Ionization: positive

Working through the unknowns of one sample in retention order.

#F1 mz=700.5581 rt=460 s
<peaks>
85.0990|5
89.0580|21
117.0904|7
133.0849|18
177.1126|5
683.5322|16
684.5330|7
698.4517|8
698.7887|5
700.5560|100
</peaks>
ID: Ion formula probably C36H78NO11+. This scan alone may not settle the call.

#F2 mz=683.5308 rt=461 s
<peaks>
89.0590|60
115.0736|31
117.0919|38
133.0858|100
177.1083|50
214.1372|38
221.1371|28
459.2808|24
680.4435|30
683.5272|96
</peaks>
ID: Ion formula probably C36H75O11+. This scan alone may not settle the call.

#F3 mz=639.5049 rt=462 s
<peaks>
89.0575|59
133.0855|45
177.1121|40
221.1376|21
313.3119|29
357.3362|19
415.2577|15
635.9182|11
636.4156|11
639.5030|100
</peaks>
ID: Ion formula probably C34H71O10+. This scan alone may not settle the call.

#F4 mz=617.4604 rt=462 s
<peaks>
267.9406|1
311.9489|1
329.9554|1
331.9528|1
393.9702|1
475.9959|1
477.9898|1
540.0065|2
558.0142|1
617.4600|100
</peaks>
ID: Ion formula C32H66NaO9+; adduct and structure open. This ion alone may not settle the call.

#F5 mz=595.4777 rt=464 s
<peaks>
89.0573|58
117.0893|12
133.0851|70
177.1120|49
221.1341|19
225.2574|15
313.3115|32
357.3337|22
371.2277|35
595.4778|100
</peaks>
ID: Ion formula probably C32H67O9+. This scan alone may not settle the call.

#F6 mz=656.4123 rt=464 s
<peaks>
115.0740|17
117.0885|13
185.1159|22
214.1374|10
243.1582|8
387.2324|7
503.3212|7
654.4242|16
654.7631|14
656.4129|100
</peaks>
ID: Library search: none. No confident formula.

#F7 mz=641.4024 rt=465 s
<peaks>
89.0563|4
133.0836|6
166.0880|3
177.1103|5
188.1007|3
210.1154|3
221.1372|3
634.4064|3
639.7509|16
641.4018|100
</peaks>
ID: Ion formula probably C36H58NaO8+. This scan alone may not settle the call.

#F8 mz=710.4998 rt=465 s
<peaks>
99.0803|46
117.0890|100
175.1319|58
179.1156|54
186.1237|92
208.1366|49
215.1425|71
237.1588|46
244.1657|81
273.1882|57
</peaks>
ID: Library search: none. No confident formula. Small ions: 99.0803 C6H11O+.

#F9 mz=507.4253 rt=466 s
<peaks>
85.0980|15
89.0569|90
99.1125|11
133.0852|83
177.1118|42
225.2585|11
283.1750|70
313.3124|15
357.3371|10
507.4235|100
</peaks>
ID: Ion formula C28H59O7+; adduct and structure open. This scan alone may not settle the call.

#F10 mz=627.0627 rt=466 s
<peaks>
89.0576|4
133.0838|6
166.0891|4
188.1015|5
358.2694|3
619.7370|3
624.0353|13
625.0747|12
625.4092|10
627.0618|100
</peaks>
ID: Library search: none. No confident formula.

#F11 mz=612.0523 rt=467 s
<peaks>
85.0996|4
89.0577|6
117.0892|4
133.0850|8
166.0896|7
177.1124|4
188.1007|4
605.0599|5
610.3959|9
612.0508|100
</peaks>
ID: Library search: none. No confident formula. Small ions: 133.0850 C6H13O3+. Commonly read as 133.0850 (polyethylene glycol unit), though other structures fit.

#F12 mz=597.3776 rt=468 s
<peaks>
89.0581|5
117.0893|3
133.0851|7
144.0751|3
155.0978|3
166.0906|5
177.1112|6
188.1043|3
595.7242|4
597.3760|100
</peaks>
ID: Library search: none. No confident formula. Small ions: 133.0851 C6H13O3+. Commonly read as 133.0851 (polyethylene glycol unit), though other structures fit.

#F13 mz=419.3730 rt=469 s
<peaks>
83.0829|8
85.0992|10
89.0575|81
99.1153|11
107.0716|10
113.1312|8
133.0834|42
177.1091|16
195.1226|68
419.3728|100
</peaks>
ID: Ion formula C24H51O5+; adduct and structure open. This scan alone may not settle the call.

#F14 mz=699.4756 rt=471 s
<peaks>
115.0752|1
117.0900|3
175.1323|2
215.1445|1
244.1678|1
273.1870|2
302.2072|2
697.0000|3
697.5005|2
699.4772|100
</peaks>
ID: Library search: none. No confident formula. Small ions: 115.0752 C6H11O2+.

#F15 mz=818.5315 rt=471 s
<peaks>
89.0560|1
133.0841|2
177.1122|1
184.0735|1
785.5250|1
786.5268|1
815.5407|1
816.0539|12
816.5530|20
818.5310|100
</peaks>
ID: Ion formula probably C46H77NO9P+. This scan alone may not settle the call.

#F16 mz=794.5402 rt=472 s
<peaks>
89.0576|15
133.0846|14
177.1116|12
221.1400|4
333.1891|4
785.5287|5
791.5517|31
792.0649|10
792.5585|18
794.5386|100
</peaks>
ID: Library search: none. No confident formula.

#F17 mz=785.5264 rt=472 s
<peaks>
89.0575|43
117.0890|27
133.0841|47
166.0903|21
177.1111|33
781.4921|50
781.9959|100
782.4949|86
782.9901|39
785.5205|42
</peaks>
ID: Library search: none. No confident formula.

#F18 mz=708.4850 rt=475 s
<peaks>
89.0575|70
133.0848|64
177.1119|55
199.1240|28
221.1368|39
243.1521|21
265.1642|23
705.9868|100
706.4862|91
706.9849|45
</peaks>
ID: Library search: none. No confident formula.

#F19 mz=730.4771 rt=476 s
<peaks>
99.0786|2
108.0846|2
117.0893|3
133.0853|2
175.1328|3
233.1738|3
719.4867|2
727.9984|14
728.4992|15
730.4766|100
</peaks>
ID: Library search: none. No confident formula. Small ions: 133.0853 C6H13O3+.

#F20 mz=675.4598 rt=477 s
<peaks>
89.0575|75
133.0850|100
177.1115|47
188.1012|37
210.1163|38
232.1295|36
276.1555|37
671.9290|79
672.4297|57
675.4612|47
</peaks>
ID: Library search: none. No confident formula. Small ions: 133.0850 C6H13O3+. Commonly read as 133.0850 (polyethylene glycol unit), though other structures fit.

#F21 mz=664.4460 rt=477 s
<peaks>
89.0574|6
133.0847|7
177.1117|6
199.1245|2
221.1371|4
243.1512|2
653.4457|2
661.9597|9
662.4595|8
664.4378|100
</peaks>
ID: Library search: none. No confident formula.

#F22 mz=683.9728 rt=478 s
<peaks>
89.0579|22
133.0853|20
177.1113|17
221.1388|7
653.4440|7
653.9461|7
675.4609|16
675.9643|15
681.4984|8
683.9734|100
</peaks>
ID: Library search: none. No confident formula. Small ions: 133.0853 C6H13O3+. Commonly read as 133.0853 (polyethylene glycol unit), though other structures fit.

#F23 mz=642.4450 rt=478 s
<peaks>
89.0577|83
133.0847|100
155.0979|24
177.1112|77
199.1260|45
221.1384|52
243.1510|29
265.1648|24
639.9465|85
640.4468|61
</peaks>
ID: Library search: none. No confident formula.

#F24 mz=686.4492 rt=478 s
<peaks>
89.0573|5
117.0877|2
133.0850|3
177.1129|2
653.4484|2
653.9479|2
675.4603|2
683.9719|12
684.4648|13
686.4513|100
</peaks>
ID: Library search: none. No confident formula. Small ions: 133.0850 C6H13O3+. Commonly read as 133.0850 (polyethylene glycol unit), though other structures fit.

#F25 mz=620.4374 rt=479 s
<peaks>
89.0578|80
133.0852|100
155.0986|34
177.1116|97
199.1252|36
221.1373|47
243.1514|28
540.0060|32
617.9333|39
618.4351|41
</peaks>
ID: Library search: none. No confident formula. Small ions: 133.0852 C6H13O3+. Commonly read as 133.0852 (polyethylene glycol unit), though other structures fit.

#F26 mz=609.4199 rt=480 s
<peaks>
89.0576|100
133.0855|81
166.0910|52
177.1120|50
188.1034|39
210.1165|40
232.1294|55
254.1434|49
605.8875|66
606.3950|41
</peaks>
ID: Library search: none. No confident formula. Small ions: 133.0855 C6H13O3+. Commonly read as 133.0855 (polyethylene glycol unit), though other structures fit.

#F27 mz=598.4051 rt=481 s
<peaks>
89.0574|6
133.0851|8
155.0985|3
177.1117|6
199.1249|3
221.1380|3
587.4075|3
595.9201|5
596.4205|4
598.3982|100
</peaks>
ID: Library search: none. No confident formula. Small ions: 133.0851 C6H13O3+. Commonly read as 133.0851 (polyethylene glycol unit), though other structures fit.

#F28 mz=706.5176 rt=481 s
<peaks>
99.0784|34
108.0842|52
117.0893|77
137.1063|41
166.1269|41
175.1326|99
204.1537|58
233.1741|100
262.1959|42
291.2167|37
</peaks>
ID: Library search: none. No confident formula. Small ions: 137.1063 C8H13N2+.

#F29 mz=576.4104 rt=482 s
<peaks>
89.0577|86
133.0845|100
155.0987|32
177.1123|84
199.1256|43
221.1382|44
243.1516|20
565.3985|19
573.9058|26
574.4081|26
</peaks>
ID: Ion formula probably C30H58NO9+. This spectrum alone may not be enough to confirm it.

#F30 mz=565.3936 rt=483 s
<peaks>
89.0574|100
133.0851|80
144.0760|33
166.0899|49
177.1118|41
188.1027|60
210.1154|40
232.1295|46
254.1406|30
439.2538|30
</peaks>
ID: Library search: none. No confident formula. Small ions: 144.0760 C5H10N3O2+, 133.0851 C6H13O3+. Commonly read as 133.0851 (polyethylene glycol unit), though other structures fit.

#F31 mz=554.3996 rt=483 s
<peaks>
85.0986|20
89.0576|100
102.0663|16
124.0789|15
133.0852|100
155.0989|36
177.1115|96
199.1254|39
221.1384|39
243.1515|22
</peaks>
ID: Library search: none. No confident formula. Small ions: 133.0852 C6H13O3+. Commonly read as 133.0852 (polyethylene glycol unit), though other structures fit.

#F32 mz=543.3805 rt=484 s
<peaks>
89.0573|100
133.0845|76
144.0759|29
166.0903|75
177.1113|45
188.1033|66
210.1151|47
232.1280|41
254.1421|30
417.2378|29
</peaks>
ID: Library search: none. No confident formula. Small ions: 144.0759 C5H10N3O2+.

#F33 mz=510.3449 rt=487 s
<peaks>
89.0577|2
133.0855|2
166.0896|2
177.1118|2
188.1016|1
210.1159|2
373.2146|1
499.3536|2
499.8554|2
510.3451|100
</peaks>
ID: Ion formula probably C25H54NO5P2+. This scan alone may not settle the call.

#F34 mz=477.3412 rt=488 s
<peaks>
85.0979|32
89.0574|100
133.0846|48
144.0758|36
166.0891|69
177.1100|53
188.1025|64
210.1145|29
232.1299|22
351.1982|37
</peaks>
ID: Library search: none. No confident formula. Small ions: 144.0758 C5H10N3O2+.
